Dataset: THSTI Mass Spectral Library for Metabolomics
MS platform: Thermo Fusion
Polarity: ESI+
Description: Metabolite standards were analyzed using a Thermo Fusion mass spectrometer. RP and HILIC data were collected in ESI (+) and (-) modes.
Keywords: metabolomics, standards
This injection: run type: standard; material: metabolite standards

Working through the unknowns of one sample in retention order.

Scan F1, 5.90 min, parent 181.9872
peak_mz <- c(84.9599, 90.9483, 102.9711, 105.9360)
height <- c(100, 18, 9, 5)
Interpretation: Likely inorganic or metal-containing ion. This scan alone may not settle the call. (p = 0.78)

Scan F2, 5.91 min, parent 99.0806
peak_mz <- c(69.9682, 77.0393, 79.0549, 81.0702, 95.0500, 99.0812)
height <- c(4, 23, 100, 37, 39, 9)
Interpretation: Likely formula C6H10O ([M+H]+, ion C6H11O+).

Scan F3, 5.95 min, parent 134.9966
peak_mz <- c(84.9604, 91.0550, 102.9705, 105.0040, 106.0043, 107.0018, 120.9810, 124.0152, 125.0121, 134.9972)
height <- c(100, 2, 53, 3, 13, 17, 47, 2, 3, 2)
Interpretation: Likely inorganic or metal-containing ion. (p = 0.80)

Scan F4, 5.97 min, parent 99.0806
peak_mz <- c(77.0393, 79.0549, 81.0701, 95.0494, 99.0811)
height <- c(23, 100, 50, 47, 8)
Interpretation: Likely formula C6H10O ([M+H]+, ion C6H11O+).

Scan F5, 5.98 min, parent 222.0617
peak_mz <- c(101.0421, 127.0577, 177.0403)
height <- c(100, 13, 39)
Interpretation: Tentative composition C8H16NO2S2+. (p = 0.73).
Peak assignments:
- 101.0421 C5H9S+ loss of C3H7NO2S
- 127.0577 C7H11S+ loss of CH5NO2S
- 177.0403 C7H13OS2+ loss of CH3NO

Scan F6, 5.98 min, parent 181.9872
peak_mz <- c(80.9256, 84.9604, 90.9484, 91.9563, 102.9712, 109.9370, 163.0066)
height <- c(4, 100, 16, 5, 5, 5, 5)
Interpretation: Likely inorganic or metal-containing ion. This scan alone may not settle the call. (p = 0.78)

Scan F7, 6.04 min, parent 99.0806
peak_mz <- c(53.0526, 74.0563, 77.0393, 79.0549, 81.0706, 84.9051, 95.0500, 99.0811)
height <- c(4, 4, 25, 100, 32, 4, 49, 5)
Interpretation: Likely formula C6H10O ([M+H]+, ion C6H11O+).

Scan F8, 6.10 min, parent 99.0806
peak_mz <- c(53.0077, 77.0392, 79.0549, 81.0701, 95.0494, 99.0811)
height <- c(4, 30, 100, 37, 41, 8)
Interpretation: Likely formula C6H10O ([M+H]+, ion C6H11O+).

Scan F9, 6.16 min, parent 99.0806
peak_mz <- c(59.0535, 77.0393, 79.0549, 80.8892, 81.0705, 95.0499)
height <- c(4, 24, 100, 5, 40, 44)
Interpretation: Likely formula C6H10O ([M+H]+, ion C6H11O+).

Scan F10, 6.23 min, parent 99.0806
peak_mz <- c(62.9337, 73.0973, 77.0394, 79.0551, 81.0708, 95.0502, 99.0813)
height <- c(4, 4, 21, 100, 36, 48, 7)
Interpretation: Likely formula C6H10O ([M+H]+, ion C6H11O+).

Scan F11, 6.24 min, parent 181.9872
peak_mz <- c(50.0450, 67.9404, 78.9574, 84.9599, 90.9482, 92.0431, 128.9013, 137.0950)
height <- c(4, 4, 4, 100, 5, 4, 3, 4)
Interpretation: Likely inorganic or metal-containing ion. (p = 0.65)

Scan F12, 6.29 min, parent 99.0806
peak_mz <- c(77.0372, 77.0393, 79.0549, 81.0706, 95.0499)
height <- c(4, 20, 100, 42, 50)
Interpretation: Likely formula C6H10O ([M+H]+, ion C6H11O+).

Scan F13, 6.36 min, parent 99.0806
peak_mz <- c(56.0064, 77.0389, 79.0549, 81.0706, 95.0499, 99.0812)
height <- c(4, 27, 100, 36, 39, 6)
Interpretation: Likely formula C6H10O ([M+H]+, ion C6H11O+).

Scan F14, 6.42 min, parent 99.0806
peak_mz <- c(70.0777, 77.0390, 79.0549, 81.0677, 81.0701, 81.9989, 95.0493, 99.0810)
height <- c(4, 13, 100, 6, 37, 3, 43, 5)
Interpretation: Likely formula C6H10O ([M+H]+, ion C6H11O+).

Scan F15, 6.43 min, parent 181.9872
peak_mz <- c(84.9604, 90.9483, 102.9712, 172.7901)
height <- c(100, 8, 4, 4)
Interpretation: Likely inorganic or metal-containing ion. This scan alone may not settle the call. (p = 0.78)

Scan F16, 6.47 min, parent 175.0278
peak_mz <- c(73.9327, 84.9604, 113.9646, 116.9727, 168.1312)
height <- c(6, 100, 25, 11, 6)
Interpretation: Likely inorganic or metal-containing ion. This scan alone may not settle the call. (p = 0.78)

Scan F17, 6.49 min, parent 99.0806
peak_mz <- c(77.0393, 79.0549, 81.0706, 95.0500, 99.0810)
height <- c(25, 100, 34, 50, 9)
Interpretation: Likely formula C6H10O ([M+H]+, ion C6H11O+).

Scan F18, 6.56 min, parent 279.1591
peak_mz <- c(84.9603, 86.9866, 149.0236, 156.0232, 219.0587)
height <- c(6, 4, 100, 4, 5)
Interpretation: Likely formula C16H22O4 ([M+H]+, ion C16H23O4+). Likely class: Benzene and substituted derivatives. (p = 0.84).
Peak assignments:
- 149.0236 C8H5O3+ loss of C8H18O
Ranked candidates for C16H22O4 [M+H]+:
- Dibutyl phthalate, CCCCOC(=O)c1ccccc1C(=O)OCCCC, p=34%
- Diisobutyl phthalate, CC(C)COC(=O)c1ccccc1C(=O)OCC(C)C, p=8%
- Octyl hydrogen phthalate, CCCCCCCCOC(=O)c1ccccc1C(=O)O, p=6%
- MEHP, CCCCC(CC)COC(=O)c1ccccc1C(=O)O, p=5%
- something else, p=47%

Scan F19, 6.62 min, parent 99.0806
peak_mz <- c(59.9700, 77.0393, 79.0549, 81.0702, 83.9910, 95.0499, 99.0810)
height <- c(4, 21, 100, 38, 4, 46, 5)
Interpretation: Likely formula C6H10O ([M+H]+, ion C6H11O+).

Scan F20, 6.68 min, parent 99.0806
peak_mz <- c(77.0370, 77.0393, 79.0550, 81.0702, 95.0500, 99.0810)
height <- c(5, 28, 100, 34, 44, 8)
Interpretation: Likely formula C6H10O ([M+H]+, ion C6H11O+).

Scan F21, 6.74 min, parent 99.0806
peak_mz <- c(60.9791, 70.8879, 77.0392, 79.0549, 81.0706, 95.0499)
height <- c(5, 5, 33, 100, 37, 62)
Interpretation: Likely formula C6H10O ([M+H]+, ion C6H11O+).

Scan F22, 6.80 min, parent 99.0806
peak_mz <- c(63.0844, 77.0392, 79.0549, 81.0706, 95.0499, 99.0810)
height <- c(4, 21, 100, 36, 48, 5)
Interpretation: Likely formula C6H10O ([M+H]+, ion C6H11O+).

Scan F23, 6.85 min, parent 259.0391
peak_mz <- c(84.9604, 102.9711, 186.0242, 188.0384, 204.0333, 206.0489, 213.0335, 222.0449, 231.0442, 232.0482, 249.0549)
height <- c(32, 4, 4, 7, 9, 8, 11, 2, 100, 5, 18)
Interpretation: Likely calcium adduct ion: CaC11H11N2O3+. (p = 0.83)

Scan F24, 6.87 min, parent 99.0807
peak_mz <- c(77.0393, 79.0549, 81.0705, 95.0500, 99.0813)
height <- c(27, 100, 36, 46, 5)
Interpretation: Likely formula C6H10O ([M+H]+, ion C6H11O+).

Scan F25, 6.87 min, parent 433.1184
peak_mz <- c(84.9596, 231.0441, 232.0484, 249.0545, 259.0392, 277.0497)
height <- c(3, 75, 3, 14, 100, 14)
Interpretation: Candidate ion formulas, none certain: C19H21N4O6S+ 0.12.
